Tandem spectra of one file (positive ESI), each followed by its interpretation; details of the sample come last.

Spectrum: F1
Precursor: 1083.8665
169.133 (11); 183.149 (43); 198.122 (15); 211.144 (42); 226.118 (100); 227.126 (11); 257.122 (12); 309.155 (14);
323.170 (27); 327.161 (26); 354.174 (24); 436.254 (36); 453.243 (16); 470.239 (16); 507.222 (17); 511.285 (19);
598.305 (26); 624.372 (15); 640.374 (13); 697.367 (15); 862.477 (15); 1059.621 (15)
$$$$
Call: Small ions: 169.133 C9H17N2O+. Formula: undetermined. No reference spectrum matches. RT 5.0 min.

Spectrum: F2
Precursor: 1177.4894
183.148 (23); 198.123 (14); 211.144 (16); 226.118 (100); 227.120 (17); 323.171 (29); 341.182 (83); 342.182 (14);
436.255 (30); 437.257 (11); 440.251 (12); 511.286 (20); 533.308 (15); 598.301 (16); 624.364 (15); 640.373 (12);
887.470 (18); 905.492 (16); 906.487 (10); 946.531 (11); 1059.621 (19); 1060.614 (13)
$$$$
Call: Formula: undetermined. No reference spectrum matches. RT 5.1 min.

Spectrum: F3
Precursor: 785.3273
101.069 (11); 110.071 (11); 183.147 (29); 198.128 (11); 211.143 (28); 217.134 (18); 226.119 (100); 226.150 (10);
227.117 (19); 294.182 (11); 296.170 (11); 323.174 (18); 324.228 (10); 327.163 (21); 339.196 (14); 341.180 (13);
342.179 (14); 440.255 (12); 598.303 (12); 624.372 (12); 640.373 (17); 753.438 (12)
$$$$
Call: Small ions: 110.071 C5H8N3+. Formula: undetermined. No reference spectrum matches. RT 5.1 min.

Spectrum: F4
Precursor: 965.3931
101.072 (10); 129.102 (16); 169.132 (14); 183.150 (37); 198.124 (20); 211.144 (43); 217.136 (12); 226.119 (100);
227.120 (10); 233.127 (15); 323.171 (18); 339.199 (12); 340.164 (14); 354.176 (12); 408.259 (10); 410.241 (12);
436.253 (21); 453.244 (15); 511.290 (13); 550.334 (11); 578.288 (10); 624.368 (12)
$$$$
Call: Small ions: 129.102 C6H13N2O+. Formula: undetermined. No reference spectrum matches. RT 5.1 min.

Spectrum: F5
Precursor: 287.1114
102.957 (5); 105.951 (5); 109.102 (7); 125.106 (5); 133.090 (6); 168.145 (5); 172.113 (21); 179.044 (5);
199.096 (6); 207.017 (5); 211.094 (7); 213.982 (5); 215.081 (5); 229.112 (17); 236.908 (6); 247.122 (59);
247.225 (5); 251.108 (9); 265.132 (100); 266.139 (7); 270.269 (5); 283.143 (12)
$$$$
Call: Small ions: 109.102 C8H13+. Formula: undetermined. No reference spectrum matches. RT 6.1 min.

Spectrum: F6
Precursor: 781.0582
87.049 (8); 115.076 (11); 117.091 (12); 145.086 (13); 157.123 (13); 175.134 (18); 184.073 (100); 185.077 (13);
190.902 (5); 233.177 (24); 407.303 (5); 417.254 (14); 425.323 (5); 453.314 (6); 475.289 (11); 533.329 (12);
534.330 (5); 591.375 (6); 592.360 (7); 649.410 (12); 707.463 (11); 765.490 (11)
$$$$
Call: Small ions: 157.123 C9H17O2+, 145.086 C7H13O3+, 117.091 C6H13O2+, 115.076 C6H11O2+. Formula: undetermined. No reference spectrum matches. RT 9.9 min.

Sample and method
Sample origin: Homo sapiens
Mass spectrometer: maXis
Extract: methanol-water (4:1)
Material: breast milk
Clinical group: healthy
Method: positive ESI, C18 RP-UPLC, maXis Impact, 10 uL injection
Keywords: breast milk, GNPS, SEED CMI
